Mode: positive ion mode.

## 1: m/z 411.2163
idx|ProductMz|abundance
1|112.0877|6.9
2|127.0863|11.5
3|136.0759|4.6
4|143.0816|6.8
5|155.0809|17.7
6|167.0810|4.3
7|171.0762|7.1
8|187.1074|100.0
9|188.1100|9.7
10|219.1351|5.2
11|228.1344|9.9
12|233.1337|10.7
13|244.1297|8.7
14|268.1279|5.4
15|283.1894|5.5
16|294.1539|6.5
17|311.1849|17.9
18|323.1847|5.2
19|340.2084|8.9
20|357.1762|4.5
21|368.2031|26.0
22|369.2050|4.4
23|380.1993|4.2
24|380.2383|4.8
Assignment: By mass alone: 171.0762 C7H11N2O3+, 127.0863 C6H11N2O+. No formula scored well. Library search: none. Retention time: 2.4 min.

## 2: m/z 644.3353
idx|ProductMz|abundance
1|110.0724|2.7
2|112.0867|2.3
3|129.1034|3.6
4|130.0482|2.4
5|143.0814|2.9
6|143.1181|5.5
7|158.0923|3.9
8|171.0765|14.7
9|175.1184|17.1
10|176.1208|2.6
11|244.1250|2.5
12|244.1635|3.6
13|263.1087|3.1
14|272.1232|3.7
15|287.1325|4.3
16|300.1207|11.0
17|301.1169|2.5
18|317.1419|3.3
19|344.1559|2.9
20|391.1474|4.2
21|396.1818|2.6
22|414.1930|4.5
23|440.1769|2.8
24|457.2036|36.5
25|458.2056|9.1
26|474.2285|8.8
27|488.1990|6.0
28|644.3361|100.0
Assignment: Likely formula C26H45N9O10 ([M+H]+, ion C26H46N9O10+). (p = 0.79). Retention time: 2.4 min.
Peak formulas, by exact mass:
- 644.3361: C26H46N9O10+ (precursor)
- 488.1990: C19H30N5O10+
- 474.2285: C18H32N7O8+
- 440.1769: C18H26N5O8+
- 414.1930: C12H28N7O9+
- 301.1169: C16H17N2O4+
- 300.1207: C13H14N7O2+
- 287.1325: C10H23O9+
- 272.1232: C11H18N3O5+
- 263.1087: C7H15N6O5+
- 175.1184: C6H15N4O2+
- 171.0765: C7H11N2O3+
- 158.0923: C6H12N3O2+
- 143.1181: C7H15N2O+
- 143.0814: C6H11N2O2+
- 112.0867: C5H10N3+

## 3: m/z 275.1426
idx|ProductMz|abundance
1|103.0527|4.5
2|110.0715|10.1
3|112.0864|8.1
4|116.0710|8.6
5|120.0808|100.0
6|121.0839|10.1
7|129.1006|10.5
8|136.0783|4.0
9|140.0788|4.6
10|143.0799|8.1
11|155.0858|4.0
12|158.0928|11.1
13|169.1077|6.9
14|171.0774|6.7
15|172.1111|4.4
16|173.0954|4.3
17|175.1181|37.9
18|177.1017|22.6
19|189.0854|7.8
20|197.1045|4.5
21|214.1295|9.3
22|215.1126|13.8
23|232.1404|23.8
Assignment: By mass alone: 116.0710 C5H10NO2+. No formula scored well. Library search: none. Retention time: 2.4 min.

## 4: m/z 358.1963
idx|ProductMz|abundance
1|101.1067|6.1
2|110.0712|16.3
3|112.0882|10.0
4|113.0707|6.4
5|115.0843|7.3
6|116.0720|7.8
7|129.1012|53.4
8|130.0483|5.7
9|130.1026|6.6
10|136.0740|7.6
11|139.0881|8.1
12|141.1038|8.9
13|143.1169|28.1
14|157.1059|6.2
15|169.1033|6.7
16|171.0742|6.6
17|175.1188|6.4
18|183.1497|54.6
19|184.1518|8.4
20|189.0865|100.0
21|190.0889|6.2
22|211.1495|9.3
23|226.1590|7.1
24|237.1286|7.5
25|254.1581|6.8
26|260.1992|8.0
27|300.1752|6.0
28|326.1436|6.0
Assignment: Likely formula C16H27N3O6 ([M+H]+, ion C16H28N3O6+). (p = 0.90). Retention time: 2.4 min.
Peak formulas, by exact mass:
- 254.1581: C10H24NO6+
- 189.0865: C7H13N2O4+
- 183.1497: C10H19N2O+
- 143.1169: C7H15N2O+
- 129.1012: C6H13N2O+
- 113.0707: C5H9N2O+
- 110.0712: C5H8N3+
- 101.1067: C5H13N2+

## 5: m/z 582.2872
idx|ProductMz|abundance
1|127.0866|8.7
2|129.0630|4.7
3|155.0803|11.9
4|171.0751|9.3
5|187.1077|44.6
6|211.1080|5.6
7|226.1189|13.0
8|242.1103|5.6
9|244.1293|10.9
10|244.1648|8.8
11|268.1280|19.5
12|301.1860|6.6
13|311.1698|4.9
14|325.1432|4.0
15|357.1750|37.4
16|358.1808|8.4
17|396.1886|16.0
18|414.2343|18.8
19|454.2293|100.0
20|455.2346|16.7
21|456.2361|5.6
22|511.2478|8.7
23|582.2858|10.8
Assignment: Likely formula C25H39N7O9 ([M+H]+, ion C25H40N7O9+). (p = 0.75). Retention time: 2.4 min.
Peak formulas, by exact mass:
- 582.2858: C25H40N7O9+ (precursor)
- 511.2478: C22H35N6O8+ (C3H5NO lost)
- 454.2293: C20H32N5O7+
- 414.2343: C18H32N5O6+
- 357.1750: C15H25N4O6+
- 325.1432: C20H21O4+
- 301.1860: C13H25N4O4+
- 268.1280: C12H18N3O4+
- 244.1648: C11H22N3O3+
- 226.1189: C10H16N3O3+
- 211.1080: C10H15N2O3+
- 187.1077: C8H15N2O3+
- 155.0803: C7H11N2O2+
- 127.0866: C6H11N2O+
Candidates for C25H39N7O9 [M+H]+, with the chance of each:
- CC(N)C(=O)NCC(=O)N1CCCC1C(=O)N1CC(O)CC1C(=O)NCC(=O)N1CCCC1C(=O)NC(C)C(=O)O (in silico) (0.16)
- other (0.84)

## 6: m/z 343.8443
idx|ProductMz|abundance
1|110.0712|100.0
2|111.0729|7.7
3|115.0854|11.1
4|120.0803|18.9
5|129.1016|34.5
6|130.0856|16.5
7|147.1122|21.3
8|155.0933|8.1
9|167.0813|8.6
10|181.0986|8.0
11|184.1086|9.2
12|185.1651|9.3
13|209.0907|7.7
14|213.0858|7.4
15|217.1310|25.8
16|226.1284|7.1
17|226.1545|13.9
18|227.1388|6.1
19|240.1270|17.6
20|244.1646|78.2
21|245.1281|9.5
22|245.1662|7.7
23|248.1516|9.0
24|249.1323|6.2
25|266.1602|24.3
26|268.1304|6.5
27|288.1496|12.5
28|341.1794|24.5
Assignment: By mass alone: 120.0803 C8H10N+. Often a marker: 120.0803 (phenylalanine immonium); isomers are possible. No formula scored well. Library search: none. Retention time: 2.4 min.

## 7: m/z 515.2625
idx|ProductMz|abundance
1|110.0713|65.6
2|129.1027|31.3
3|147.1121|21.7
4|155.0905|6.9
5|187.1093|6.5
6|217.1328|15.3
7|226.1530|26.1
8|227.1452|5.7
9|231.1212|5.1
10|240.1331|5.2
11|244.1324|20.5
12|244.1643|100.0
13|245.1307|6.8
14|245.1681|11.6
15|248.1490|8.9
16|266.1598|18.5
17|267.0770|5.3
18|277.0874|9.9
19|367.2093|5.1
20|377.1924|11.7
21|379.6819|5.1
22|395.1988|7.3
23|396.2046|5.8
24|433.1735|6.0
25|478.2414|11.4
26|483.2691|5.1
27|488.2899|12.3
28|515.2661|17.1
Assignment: By mass alone: 147.1121 C6H15N2O2+, 129.1027 C6H13N2O+. No formula scored well. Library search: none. Retention time: 2.5 min.

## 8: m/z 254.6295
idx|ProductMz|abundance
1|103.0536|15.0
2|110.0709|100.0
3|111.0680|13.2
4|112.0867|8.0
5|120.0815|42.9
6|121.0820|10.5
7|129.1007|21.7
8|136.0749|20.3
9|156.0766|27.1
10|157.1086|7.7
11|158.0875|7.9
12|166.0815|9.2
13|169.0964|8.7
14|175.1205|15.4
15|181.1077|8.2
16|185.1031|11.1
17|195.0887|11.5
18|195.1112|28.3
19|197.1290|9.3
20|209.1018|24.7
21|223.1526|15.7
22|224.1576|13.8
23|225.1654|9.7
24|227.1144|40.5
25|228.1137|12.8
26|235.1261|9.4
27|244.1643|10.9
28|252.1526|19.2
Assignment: No formula scored well. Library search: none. Retention time: 2.5 min.

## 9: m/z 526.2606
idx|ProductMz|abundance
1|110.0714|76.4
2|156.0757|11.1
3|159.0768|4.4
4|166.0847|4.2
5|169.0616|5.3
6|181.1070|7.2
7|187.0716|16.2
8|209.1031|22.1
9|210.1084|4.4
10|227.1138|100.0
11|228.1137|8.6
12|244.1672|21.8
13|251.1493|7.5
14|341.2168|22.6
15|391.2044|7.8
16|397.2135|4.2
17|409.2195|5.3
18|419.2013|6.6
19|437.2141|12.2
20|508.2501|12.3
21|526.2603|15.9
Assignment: Tentatively CC(C)CC(NC(=O)CNC(=O)C(N)CCC(=O)O)C(=O)NC(Cc1cnc[nH]1)C(=O)NC(C)C(=O)O or a related isomer (C22H35N7O8, [M+H]+). (p = 0.52). Retention time: 2.6 min.
Peak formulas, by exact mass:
- 508.2501: C22H34N7O7+ (H2O lost)
- 437.2141: C19H29N6O6+ (C3H7NO2 lost)
- 419.2013: C19H27N6O5+
- 409.2195: C18H29N6O5+
- 227.1138: C9H15N4O3+
- 209.1031: C9H13N4O2+
- 159.0768: C6H11N2O3+
- 156.0757: C6H10N3O2+
- 110.0714: C5H8N3+
Candidates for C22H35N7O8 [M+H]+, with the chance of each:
- CC(C)CC(NC(=O)CNC(=O)C(N)CCC(=O)O)C(=O)NC(Cc1cnc[nH]1)C(=O)NC(C)C(=O)O (0.24)
- CCC(C)C(NC(=O)CNC(=O)C(N)CCC(=O)O)C(=O)NC(Cc1cnc[nH]1)C(=O)NC(C)C(=O)O (in silico) (0.03)
- other (0.73)

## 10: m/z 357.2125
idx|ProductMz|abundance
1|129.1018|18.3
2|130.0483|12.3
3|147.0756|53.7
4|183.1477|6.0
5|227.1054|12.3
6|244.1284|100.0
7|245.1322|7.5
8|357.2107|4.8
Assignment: Tentatively Ile-Pro-Gln, CCC(C)C(N)C(=O)N1CCCC1C(=O)NC(CCC(N)=O)C(=O)O or a related isomer (C16H28N4O5, [M+H]+). (p = 0.52). Retention time: 2.6 min.
Peak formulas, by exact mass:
- 357.2107: C16H29N4O5+ (precursor)
- 244.1284: C10H18N3O4+
- 147.0756: C5H11N2O3+
- 129.1018: C6H13N2O+
Candidates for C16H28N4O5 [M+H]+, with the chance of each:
- Ile-Pro-Gln, CCC(C)C(N)C(=O)N1CCCC1C(=O)NC(CCC(N)=O)C(=O)O (0.38)
- Leu-Pro-Gln, CC(C)CC(N)C(=O)N1CCCC1C(=O)NC(CCC(N)=O)C(=O)O (0.20)
- other (0.42)

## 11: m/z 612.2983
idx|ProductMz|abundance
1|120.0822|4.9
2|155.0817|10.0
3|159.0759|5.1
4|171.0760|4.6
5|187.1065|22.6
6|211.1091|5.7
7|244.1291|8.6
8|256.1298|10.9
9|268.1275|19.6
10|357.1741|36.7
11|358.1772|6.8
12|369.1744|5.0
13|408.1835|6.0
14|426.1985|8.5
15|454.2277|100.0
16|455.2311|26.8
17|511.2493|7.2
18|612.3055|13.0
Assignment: Ion formula probably C26H42N7O10+. (p = 0.68). Retention time: 2.6 min.
Peak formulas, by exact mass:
- 511.2493: C22H35N6O8+
- 454.2277: C20H32N5O7+
- 426.1985: C18H28N5O7+
- 357.1741: C14H29O10+
- 187.1065: C8H15N2O3+
- 171.0760: C7H11N2O3+
- 159.0759: C6H11N2O3+
- 155.0817: C7H11N2O2+

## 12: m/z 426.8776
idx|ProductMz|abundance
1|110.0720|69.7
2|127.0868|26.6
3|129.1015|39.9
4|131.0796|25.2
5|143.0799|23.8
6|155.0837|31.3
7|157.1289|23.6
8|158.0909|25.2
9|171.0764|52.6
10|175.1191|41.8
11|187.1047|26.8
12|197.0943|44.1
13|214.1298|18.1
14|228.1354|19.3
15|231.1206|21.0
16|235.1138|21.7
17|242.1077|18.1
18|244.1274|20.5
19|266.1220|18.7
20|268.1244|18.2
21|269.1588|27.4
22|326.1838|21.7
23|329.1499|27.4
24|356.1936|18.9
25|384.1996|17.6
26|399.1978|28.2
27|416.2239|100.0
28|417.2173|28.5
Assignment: By mass alone: 127.0868 C6H11N2O+. No formula scored well. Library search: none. Retention time: 2.7 min.

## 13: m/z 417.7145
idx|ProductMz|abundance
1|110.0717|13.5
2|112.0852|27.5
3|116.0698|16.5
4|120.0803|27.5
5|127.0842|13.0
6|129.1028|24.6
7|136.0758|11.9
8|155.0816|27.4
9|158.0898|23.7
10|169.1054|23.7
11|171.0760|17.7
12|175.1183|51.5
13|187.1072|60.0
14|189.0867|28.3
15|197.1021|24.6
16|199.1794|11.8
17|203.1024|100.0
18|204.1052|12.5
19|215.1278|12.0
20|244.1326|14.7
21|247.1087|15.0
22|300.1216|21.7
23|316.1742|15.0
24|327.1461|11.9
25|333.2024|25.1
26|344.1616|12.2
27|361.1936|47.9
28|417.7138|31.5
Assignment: By mass alone: 171.0760 C7H11N2O3+, 136.0758 C8H10NO+, 129.1028 C6H13N2O+, 120.0803 C8H10N+, 116.0698 C5H10NO2+. Often a marker: 120.0803 (phenylalanine immonium); isomers are possible. No formula scored well. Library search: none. Retention time: 2.7 min.

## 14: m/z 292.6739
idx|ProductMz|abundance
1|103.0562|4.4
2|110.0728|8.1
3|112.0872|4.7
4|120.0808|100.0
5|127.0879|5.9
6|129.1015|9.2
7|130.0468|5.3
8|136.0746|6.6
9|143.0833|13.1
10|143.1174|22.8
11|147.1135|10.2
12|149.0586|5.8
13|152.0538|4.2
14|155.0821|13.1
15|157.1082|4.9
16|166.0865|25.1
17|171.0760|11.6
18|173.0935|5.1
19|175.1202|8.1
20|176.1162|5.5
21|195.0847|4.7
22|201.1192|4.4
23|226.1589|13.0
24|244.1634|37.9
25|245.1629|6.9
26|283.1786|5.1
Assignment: No formula scored well. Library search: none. Retention time: 2.7 min.

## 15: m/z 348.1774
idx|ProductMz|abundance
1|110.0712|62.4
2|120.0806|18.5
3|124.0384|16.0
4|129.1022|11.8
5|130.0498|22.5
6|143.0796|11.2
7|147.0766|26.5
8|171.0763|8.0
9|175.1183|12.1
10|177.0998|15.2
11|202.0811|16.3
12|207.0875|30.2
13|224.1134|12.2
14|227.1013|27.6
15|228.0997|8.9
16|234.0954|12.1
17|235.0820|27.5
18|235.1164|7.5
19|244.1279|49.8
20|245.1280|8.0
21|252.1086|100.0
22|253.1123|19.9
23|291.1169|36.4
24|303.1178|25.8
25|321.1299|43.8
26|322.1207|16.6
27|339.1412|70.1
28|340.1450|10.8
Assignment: By mass alone: 130.0498 C5H8NO3+, 129.1022 C6H13N2O+, 120.0806 C8H10N+. Often a marker: 120.0806 (phenylalanine immonium); isomers are possible. No formula scored well. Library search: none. Retention time: 2.8 min.

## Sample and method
Source: Cutibacterium acnes
Instrument: maXis
Medium: BHI liquid medium
Material: culture supernatant XAD16 extract
Setting: anaerobic culture
Strain: KPA171202
Treatment: monoculture
Method: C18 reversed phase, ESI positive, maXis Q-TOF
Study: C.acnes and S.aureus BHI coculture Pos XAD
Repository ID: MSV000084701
